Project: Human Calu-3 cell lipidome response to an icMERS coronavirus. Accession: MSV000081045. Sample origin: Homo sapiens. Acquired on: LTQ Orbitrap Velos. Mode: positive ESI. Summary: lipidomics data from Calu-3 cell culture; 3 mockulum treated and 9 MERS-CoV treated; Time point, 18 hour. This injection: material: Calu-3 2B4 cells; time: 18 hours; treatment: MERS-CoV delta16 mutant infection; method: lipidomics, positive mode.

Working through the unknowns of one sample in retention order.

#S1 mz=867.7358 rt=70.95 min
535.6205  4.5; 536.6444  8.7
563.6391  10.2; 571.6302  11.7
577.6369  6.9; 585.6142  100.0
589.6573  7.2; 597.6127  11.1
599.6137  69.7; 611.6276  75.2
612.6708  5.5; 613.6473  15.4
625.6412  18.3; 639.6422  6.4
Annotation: Composition C54H100NaO6+; not identified further. A better scan would help confirm this.

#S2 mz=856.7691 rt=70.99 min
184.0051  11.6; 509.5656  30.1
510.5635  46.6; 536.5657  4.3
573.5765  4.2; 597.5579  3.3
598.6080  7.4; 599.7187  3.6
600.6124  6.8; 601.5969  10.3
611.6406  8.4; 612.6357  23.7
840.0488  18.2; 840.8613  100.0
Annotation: Best ion formula, uncertain: C55H102NO5+. A better scan would help confirm this.

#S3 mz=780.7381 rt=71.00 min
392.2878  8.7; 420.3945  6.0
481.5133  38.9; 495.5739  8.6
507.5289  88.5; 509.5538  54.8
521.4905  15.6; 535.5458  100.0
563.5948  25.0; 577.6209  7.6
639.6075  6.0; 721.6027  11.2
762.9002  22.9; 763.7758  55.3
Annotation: Best ion formula, uncertain: C49H98NO5+. A better scan would help confirm this.
